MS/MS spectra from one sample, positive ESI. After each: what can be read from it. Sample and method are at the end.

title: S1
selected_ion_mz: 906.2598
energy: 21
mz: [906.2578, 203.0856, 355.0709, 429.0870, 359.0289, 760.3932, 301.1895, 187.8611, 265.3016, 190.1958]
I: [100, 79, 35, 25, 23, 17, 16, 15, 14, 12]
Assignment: Likely siloxane background ion. RT 2.3 min.

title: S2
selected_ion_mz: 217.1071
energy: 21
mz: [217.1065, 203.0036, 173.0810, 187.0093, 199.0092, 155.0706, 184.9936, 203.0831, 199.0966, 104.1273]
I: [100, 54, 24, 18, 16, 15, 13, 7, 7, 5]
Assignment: No annotation. The spectrum may be mixed. RT 2.7 min.

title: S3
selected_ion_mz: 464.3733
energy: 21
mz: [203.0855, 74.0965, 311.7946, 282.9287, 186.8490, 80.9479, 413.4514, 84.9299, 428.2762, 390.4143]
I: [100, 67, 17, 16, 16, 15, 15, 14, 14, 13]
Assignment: Tentative composition C28H50NO4+. RT 2.7 min.

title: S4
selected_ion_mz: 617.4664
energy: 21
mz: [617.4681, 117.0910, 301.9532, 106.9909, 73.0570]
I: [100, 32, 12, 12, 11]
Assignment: Ion formula C30H66NO11+; adduct and structure open. What was isolated is the M+1 isotope of that ion. RT 2.4 min.

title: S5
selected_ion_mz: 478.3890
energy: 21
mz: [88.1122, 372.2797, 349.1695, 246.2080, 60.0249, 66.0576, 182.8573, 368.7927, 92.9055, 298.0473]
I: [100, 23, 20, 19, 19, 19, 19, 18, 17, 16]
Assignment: Tentative composition C29H52NO4+. Some main peaks are unassigned, so the spectrum may be mixed. RT 2.8 min.

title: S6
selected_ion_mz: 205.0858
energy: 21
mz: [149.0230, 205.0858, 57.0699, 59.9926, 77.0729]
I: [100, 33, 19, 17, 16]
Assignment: Ion formula C12H13O3+; adduct and structure open. RT 2.7 min.
Chance of each structure for C12H14O4 [M+H-H2O]+: Diethyl phthalate, CCOC(=O)c1ccccc1C(=O)OCC (30%); Monobutyl phthalate, CCCCOC(=O)c1ccccc1C(=O)O (5%); none of these (65%)
Fragment ions: 57.0699 = C4H9+ (C8H4O3 lost); 149.0230 = C8H5O3+ (C4H8 lost); 205.0858 = C12H13O3+ precursor

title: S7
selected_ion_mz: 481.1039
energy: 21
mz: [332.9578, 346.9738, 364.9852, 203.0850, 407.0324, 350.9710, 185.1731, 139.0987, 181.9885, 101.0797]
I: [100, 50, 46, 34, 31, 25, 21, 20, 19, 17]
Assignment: Likely inorganic or metal-containing ion. RT 2.3 min.

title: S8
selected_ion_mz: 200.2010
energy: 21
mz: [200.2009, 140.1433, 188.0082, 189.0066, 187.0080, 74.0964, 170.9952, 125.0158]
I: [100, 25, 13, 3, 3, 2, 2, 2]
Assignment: Ion formula C12H26NO+; adduct and structure open. This scan alone may not settle the call. RT 2.2 min.
Fragment ions: 74.0964 = C4H12N+ (C8H14O lost); 140.1433 = C9H18N+ (C3H8O lost); 200.2009 = C12H26NO+ precursor

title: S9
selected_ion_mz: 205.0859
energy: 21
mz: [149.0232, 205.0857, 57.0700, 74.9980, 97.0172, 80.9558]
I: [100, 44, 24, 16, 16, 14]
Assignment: Neutral losses: C4H8 to 149.0232. RT 2.3 min.

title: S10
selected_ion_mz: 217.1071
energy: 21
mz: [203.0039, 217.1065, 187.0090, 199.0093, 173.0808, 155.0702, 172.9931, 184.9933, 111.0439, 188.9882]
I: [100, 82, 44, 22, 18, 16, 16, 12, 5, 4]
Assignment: Tentative composition C10H17O5+. This spectrum alone may not be enough to confirm it. The spectrum may be mixed. RT 2.3 min.

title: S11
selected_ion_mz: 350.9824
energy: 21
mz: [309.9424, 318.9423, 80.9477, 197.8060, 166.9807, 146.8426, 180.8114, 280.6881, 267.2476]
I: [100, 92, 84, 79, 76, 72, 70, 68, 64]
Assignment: Likely inorganic or metal-containing ion. RT 2.8 min.

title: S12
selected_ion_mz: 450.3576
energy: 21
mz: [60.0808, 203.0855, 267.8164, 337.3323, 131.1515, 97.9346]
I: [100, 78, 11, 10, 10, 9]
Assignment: Tentative composition C27H48NO4+. This scan alone may not settle the call. RT 2.8 min.
Fragment ions: 60.0808 = C3H10N+

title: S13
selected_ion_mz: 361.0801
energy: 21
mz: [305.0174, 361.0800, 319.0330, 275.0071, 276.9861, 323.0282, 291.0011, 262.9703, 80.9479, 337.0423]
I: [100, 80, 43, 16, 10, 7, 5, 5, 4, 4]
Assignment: Likely metal adduct ion. RT 2.4 min.

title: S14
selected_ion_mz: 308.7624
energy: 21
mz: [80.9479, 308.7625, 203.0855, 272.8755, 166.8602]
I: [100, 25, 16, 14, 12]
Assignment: Likely inorganic or metal-containing ion. RT 2.7 min.

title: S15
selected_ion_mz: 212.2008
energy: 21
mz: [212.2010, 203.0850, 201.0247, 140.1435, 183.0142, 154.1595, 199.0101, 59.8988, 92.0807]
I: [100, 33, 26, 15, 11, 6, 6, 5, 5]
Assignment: Tentative composition C13H26NO+. RT 2.8 min.

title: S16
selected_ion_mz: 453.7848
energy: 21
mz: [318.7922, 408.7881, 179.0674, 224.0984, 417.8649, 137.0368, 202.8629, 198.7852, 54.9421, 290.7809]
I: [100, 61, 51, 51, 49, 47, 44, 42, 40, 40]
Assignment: Likely inorganic or metal-containing ion. RT 2.8 min.

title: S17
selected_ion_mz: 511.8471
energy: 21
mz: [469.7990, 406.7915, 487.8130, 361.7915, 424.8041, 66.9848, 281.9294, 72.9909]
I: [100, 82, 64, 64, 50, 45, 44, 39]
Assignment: Likely inorganic or metal-containing ion. RT 2.2 min.

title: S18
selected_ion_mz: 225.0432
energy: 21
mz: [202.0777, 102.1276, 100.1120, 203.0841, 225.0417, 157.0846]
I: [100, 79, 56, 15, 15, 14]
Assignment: No annotation. RT 2.7 min.

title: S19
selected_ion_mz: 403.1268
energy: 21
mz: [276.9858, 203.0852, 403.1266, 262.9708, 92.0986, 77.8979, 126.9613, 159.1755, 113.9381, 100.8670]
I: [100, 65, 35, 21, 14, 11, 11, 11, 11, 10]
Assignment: Formula candidates: C22H28BrO2+, score 0.30. RT 2.8 min.

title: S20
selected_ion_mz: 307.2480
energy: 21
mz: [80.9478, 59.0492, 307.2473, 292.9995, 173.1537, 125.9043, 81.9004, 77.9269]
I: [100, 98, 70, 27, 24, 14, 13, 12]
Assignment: Unknown. RT 2.3 min.

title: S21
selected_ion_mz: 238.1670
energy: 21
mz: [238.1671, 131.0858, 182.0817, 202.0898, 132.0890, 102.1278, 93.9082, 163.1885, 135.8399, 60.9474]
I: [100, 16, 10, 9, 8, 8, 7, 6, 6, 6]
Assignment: Ion formula C18H21+; adduct and structure open. What was isolated is the M+1 isotope of that ion. RT 2.4 min.

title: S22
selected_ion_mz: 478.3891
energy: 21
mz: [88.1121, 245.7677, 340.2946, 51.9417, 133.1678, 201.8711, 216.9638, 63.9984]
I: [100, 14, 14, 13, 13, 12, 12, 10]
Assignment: Tentative composition C29H52NO4+. Class: Steroids and steroid derivatives. RT 2.2 min.
Fragment ions: 88.1121 = C5H14N+

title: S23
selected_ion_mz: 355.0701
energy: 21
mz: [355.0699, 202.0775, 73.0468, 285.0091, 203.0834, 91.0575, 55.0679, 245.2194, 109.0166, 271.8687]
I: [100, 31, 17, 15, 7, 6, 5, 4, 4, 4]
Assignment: Likely siloxane background ion. RT 2.5 min.

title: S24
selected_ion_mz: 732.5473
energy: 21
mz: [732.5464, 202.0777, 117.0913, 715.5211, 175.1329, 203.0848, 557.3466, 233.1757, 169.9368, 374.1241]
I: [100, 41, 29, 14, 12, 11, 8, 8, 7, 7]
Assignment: Tentatively PPG (12), CC(O)COC(C)COC(C)COC(C)COC(C)COC(C)COC(C)COC(C)COC(C)COC(C)COC(C)COC(C)CO (C36H74O13, [M+NH4]+). Class: Organooxygen compounds. RT 2.7 min.
Chance of each structure for C36H74O13 [M+NH4]+: PPG (12), CC(O)COC(C)COC(C)COC(C)COC(C)COC(C)COC(C)COC(C)COC(C)COC(C)COC(C)COC(C)CO (51%); none of these (49%)
Fragment ions: 117.0913 = C6H13O2+; 175.1329 = C9H19O3+; 202.0777 = C16H10+•; 203.0848 = C16H11+; 233.1757 = C12H25O4+; 715.5211 = C36H75O13+ (NH3 lost); 732.5464 = C36H78NO13+ precursor

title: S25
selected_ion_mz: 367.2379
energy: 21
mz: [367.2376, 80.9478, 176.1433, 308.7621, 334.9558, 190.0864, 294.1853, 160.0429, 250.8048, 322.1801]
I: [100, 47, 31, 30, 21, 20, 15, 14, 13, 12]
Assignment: Likely 2-Benzyl-2-dimethylamino-1-(4-morpholinophenyl)-1-butanone, CCC(Cc1ccccc1)(C(=O)c1ccc(N2CCOCC2)cc1)N(C)C (C23H30N2O2, [M+H]+). RT 2.3 min.

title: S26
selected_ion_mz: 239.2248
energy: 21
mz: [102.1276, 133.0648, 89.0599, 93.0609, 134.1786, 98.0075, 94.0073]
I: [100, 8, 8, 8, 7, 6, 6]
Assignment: No annotation. RT 2.7 min.

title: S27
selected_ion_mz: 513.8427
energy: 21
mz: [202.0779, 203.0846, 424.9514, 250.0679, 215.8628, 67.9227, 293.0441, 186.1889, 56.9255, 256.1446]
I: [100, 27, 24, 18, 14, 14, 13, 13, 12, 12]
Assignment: Likely inorganic or metal-containing ion. This scan alone may not settle the call. RT 2.5 min.

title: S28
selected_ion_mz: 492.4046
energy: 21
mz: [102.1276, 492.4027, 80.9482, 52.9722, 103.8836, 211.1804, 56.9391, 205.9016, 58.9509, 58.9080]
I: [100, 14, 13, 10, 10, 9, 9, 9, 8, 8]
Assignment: Tentative composition C30H54NO4+. This scan alone may not settle the call. RT 2.7 min.
Fragment ions: 102.1276 = C6H16N+; 492.4027 = C30H54NO4+ precursor

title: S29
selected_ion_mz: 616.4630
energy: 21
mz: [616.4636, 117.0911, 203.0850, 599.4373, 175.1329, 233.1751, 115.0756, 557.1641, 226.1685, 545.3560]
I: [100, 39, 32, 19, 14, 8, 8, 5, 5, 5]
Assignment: Tentatively PPG (10), CC(O)COC(C)COC(C)COC(C)COC(C)COC(C)COC(C)COC(C)COC(C)COC(C)CO (C30H62O11, [M+NH4]+). Class: Organooxygen compounds. RT 2.4 min.
Chance of each structure for C30H62O11 [M+NH4]+: PPG (10), CC(O)COC(C)COC(C)COC(C)COC(C)COC(C)COC(C)COC(C)COC(C)COC(C)CO (54%); none of these (46%)
Fragment ions: 115.0756 = C6H11O2+; 117.0911 = C6H13O2+; 175.1329 = C9H19O3+; 203.0850 = C16H11+; 233.1751 = C12H25O4+; 599.4373 = C30H63O11+ (NH3 lost); 616.4636 = C30H66NO11+ precursor

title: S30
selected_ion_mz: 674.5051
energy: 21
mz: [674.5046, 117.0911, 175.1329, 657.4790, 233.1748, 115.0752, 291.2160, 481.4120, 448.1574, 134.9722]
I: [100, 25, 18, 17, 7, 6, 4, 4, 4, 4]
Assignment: [M+NH4]+ of C33H68O12; a weak lead is PPG (11), CC(O)COC(C)COC(C)COC(C)COC(C)COC(C)COC(C)COC(C)COC(C)COC(C)COC(C)CO or something close to it. Class: Organooxygen compounds. RT 2.5 min.
Chance of each structure for C33H68O12 [M+NH4]+: PPG (11), CC(O)COC(C)COC(C)COC(C)COC(C)COC(C)COC(C)COC(C)COC(C)COC(C)COC(C)CO (34%); none of these (66%)
Fragment ions: 115.0752 = C6H11O2+; 117.0911 = C6H13O2+; 175.1329 = C9H19O3+; 233.1748 = C12H25O4+; 291.2160 = C15H31O5+; 657.4790 = C33H69O12+ (NH3 lost); 674.5046 = C33H72NO12+ precursor

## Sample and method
Sample origin: Homo sapiens; human cytomegalovirus
Acquired on: Thermo Orbitrap Exploris 240
Time: 72 hours post infection
Treatment: HCMV infection with vehicle (water)
Strain: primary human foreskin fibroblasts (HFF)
Material: cultured primary fibroblast cells
Method: positive mode, reversed phase C18
Sample: dna synthesis inhibtor: H20 Time
Dataset: Measuring PC lipids in HCMV infected fibroblasts treated with phosphonoacetic acid (PAA).
Repository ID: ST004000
